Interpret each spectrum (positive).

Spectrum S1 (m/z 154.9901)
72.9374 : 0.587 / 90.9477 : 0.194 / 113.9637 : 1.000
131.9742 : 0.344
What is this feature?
Reads as inorganic or metal-containing ion. (p = 0.80). Elutes at 7.6 min.

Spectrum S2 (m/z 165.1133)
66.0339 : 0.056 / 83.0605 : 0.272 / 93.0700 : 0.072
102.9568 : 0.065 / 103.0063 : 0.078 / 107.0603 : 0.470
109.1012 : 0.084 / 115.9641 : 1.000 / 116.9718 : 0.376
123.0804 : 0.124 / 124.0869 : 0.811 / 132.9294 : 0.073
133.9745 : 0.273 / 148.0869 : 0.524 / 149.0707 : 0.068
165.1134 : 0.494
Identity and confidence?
Tentative composition C8H13N4+. (p = 0.88). Elutes at 8.1 min.
Fragment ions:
  m/z 66.0339 C4H4N+ (loss of C4H9N3)
  m/z 83.0605 C4H7N2+ (loss of C4H6N2)
  m/z 107.0603 C6H7N2+ (loss of C2H6N2)
  m/z 124.0869 C6H10N3+ (loss of C2H3N)
  m/z 148.0869 C8H10N3+ (loss of NH3)
  m/z 165.1134 C8H13N4+ precursor

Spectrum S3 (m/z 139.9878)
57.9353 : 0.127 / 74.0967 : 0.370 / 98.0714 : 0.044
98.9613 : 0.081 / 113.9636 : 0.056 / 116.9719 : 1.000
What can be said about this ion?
Reads as inorganic or metal-containing ion. A better scan would help confirm this. (p = 0.78). Elutes at 8.6 min.

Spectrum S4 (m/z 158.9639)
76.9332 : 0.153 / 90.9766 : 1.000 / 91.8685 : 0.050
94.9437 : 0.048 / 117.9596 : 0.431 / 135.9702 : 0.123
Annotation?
Reads as inorganic or metal-containing ion. (p = 0.80). Elutes at 7.9 min.

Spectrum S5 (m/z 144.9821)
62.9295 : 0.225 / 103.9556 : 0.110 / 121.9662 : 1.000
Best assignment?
Reads as inorganic or metal-containing ion. (p = 0.80). Elutes at 8.5 min.

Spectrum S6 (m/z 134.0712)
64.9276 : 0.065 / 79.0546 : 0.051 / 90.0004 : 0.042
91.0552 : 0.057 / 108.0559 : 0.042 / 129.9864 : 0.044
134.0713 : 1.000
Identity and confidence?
Tentative composition C7H8N3+. A better scan would help confirm this. Elutes at 8.2 min.

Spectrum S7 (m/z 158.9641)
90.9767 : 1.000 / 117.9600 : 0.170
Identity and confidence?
Reads as inorganic or metal-containing ion. (p = 0.80). Elutes at 8.4 min.

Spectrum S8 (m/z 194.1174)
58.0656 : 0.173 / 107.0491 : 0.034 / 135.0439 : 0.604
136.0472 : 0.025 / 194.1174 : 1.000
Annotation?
Tentatively (4-carboxyphenyl)methyl-trimethylazanium, C[N+](C)(C)Cc1ccc(C(=O)O)cc1 (C11H16NO2, [M]+). (p = 0.58). Elutes at 7.7 min.
Fragment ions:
  m/z 58.0656 C3H8N+
  m/z 107.0491 C7H7O+ (loss of C4H9NO)
  m/z 135.0439 C8H7O2+ (loss of C3H9N)
  m/z 194.1174 C11H16NO2+ precursor
Structure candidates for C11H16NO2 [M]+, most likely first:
  (4-carboxyphenyl)methyl-trimethylazanium, C[N+](C)(C)Cc1ccc(C(=O)O)cc1: 0.58
  (3-carboxyphenyl)methyl-trimethylazanium, C[N+](C)(C)Cc1cccc(C(=O)O)c1: 0.06
  something else: 0.36

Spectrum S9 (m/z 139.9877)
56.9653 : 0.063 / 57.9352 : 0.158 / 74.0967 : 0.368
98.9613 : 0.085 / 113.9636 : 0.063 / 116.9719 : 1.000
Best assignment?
Reads as inorganic or metal-containing ion. (p = 0.80). Elutes at 8.1 min.

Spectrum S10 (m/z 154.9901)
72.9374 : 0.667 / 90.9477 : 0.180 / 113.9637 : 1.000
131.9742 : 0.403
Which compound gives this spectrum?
Reads as inorganic or metal-containing ion. (p = 0.80). Elutes at 8.1 min.

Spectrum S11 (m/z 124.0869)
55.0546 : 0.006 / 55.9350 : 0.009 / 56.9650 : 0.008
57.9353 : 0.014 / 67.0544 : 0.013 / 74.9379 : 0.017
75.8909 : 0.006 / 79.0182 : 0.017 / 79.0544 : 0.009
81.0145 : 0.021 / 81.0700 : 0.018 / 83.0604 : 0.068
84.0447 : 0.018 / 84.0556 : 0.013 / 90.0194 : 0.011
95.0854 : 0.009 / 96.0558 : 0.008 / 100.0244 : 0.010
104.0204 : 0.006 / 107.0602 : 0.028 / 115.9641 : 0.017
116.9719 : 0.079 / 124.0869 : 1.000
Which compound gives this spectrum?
The ion is C6H10N3+. Elutes at 7.7 min.

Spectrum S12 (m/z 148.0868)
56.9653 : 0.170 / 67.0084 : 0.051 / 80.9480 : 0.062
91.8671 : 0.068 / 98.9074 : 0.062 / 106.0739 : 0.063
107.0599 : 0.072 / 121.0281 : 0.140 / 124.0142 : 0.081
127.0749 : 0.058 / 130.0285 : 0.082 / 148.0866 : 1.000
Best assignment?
Tentative composition C8H10N3+. A better scan would help confirm this. Elutes at 7.7 min.

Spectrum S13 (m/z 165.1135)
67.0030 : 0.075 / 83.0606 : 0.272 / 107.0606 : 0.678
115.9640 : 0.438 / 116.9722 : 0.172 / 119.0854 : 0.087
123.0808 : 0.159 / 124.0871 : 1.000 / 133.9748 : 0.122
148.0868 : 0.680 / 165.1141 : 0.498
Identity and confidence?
Tentative composition C8H13N4+. (p = 0.88). Elutes at 8.6 min.
Fragment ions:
  m/z 83.0606 C4H7N2+ (loss of C4H6N2)
  m/z 107.0606 C6H7N2+ (loss of C2H6N2)
  m/z 124.0871 C6H10N3+ (loss of C2H3N)
  m/z 148.0868 C8H10N3+ (loss of NH3)
  m/z 165.1141 C8H13N4+ precursor

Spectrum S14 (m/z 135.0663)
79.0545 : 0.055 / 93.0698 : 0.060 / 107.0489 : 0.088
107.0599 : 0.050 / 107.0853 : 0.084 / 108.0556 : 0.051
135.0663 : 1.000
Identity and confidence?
Tentative composition C6H7N4+. A better scan would help confirm this. Elutes at 7.9 min.

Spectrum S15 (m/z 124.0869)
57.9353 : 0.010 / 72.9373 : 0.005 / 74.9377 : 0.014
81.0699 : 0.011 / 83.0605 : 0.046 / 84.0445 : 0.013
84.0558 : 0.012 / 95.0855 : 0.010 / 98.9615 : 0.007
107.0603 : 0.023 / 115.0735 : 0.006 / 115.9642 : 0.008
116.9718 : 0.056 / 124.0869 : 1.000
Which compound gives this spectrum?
The ion is C6H10N3+. Elutes at 8.2 min.

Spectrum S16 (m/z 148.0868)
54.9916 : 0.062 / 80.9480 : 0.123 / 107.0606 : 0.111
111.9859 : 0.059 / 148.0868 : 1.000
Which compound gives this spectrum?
Tentative composition C8H10N3+. A better scan would help confirm this. Elutes at 8.2 min.

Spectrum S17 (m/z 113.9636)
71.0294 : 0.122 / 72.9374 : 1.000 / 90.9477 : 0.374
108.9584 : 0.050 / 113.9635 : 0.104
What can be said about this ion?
Reads as iron adduct ion (FeC2H4NO+). (p = 0.97). Elutes at 7.7 min.

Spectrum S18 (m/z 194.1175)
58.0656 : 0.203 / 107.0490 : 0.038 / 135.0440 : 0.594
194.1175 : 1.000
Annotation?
Tentatively (4-carboxyphenyl)methyl-trimethylazanium, C[N+](C)(C)Cc1ccc(C(=O)O)cc1 (C11H16NO2, [M]+). (p = 0.58). Elutes at 8.2 min.
Fragment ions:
  m/z 58.0656 C3H8N+
  m/z 107.0490 C7H7O+ (loss of C4H9NO)
  m/z 135.0440 C8H7O2+ (loss of C3H9N)
  m/z 194.1175 C11H16NO2+ precursor
Structure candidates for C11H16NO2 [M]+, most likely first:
  (4-carboxyphenyl)methyl-trimethylazanium, C[N+](C)(C)Cc1ccc(C(=O)O)cc1: 0.58
  (3-carboxyphenyl)methyl-trimethylazanium, C[N+](C)(C)Cc1cccc(C(=O)O)c1: 0.06
  something else: 0.36

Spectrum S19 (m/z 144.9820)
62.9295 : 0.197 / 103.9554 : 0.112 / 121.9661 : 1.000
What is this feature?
Reads as inorganic or metal-containing ion. (p = 0.80). Elutes at 8.0 min.

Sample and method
Species named by the depositors: Rhinoceros
MS platform: Q Exactive
Sample metadata: method: C18 reverse phase, positive ESI, Q Exactive
Project: SD Zoo - Rhino fecal samples 2019
